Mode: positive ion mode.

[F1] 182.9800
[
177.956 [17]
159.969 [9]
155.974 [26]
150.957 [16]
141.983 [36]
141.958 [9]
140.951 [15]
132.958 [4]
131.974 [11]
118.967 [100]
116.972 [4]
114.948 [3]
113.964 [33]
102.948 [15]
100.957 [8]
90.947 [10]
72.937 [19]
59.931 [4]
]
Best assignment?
Reads as inorganic or metal-containing ion. (p = 0.80). Observed at 336 s.

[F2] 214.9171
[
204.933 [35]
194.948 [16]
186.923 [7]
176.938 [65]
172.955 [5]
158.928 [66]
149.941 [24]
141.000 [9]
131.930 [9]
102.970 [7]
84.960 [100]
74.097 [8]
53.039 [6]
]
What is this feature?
Reads as inorganic or metal-containing ion. (p = 0.80). Observed at 325 s.

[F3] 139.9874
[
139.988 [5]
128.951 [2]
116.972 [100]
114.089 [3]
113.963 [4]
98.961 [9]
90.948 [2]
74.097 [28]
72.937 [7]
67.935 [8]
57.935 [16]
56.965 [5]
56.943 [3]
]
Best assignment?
Reads as inorganic or metal-containing ion. (p = 0.80). Observed at 323 s.

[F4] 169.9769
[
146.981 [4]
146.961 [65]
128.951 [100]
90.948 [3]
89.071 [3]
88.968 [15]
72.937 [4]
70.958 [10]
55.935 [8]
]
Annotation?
Reads as inorganic or metal-containing ion. (p = 0.80). Observed at 327 s.

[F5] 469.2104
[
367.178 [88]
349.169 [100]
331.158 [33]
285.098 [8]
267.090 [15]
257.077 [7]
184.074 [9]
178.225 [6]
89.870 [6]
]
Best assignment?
Candidate ion formulas, none certain: C21H33N4O6S+ 0.09. Observed at 342 s.

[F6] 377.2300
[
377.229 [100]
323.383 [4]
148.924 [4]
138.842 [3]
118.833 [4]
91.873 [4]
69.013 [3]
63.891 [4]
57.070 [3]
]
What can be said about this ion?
Tentative composition C20H34NaO5+. A better scan would help confirm this. Observed at 325 s.

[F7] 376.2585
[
376.259 [100] <C21H34N3O3+ (precursor)>
358.248 [2] <C21H32N3O2+ (loss of H2O)>
303.188 [1]
302.185 [16] <C17H24N3O2+ (loss of C4H10O)>
294.190 [1]
293.184 [8]
292.201 [6] <C16H26N3O2+ (loss of C5H8O)>
275.174 [4] <C16H23N2O2+ (loss of C5H11NO)>
219.113 [1] <C12H15N2O2+ (loss of C9H19NO)>
218.129 [2] <C12H16N3O+ (loss of C9H18O2)>
210.112 [1] <C11H16NO3+ (loss of C10H18N2)>
209.128 [7] <C11H17N2O2+ (loss of C10H17NO)>
208.144 [1]
126.055 [1] <C6H8NO2+>
125.071 [1] <C6H9N2O+>
57.070 [13] <C4H9+>
]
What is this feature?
Likely CC(C)(C)C(=O)Nc1cc(NC(=O)C(C)(C)C)cc(NC(=O)C(C)(C)C)c1 (C21H33N3O3, [M+H]+). Class: Benzene and substituted derivatives. (p = 0.75). Observed at 320 s.
Possible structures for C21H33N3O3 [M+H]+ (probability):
  CC(C)(C)C(=O)Nc1cc(NC(=O)C(C)(C)C)cc(NC(=O)C(C)(C)C)c1: 75%
  something else: 25%

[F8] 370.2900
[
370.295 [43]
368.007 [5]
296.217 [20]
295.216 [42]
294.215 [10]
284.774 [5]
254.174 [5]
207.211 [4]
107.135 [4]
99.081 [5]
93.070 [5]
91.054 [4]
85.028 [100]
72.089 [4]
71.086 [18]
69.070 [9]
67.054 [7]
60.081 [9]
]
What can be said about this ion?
By mass alone: 99.081 C6H11O+, 85.028 C4H5O2+, 71.086 C5H11+, 69.070 C5H9+, 67.054 C5H7+, 60.081 C3H10N+. Observed at 341 s.

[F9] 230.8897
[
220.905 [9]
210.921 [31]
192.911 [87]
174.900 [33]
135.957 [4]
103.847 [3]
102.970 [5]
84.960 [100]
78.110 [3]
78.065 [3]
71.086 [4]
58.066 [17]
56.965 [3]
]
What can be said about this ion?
Reads as inorganic or metal-containing ion. (p = 0.80). Observed at 329 s.

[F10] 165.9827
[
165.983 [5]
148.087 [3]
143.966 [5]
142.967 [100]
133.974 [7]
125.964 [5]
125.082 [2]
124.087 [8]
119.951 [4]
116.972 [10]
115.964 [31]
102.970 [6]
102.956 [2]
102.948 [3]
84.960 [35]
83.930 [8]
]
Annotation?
Reads as inorganic or metal-containing ion. (p = 0.80). Observed at 339 s.

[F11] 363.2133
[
363.214 [100] <C19H32NaO5+ (precursor)>
281.778 [5]
239.126 [20] <C11H20NaO4+ (loss of C8H12O)>
169.174 [3]
152.189 [3]
116.114 [4]
]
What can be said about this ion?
Tentative composition C19H32NaO5+. A better scan would help confirm this. (p = 0.72). Observed at 322 s.
Possible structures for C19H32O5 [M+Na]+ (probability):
  CCCC(=O)OCC1(CO)CC(=CCC(C(C)C)C(C)C)C(=O)O1: 15%
  something else: 85%

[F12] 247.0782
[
247.078 [62] <C14H15O2S+ (precursor)>
236.877 [6]
226.894 [24]
208.883 [21]
155.016 [100] <C7H7O2S+ (loss of C7H8)>
124.087 [57]
119.060 [31]
109.065 [37] <C7H9O+ (loss of C7H6OS)>
107.085 [10] <C8H11+ (loss of C6H4O2S)>
91.054 [37] <C7H7+ (loss of C7H8O2S)>
84.960 [5]
76.960 [5]
67.054 [11] <C5H7+ (loss of C9H8O2S)>
65.039 [23] <C5H5+ (loss of C9H10O2S)>
50.940 [4]
]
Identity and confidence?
Likely 1-methyl-4-(4-methylphenyl)sulfonylbenzene, Cc1ccc(S(=O)(=O)c2ccc(C)cc2)cc1 (C14H14O2S, [M+H]+). Class: Benzene and substituted derivatives. (p = 0.75). Observed at 335 s.
Possible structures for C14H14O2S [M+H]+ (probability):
  1-methyl-4-(4-methylphenyl)sulfonylbenzene, Cc1ccc(S(=O)(=O)c2ccc(C)cc2)cc1: 75%
  something else: 25%

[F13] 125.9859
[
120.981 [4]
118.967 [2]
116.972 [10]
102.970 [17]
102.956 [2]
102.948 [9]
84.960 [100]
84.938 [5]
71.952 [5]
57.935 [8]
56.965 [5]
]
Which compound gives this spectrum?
Reads as inorganic or metal-containing ion. (p = 0.80). Observed at 322 s.

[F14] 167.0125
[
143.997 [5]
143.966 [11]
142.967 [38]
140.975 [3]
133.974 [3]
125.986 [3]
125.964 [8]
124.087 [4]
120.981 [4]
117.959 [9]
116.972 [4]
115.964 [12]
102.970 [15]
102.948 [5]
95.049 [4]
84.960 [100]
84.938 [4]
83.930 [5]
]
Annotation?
Reads as inorganic or metal-containing ion. (p = 0.80). Observed at 337 s.

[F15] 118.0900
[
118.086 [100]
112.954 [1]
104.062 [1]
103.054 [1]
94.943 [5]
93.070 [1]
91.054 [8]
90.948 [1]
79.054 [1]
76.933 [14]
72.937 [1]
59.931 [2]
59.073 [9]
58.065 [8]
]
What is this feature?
No confident match or formula. Observed at 331 s.

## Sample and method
Organism: Mus musculus
Mass spectrometer: Q Exactive
Preparation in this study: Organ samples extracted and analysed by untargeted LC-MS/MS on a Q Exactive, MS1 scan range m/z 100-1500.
Material: heart
Sex: female
Study: ABX 3D Mouse Plates 22-28
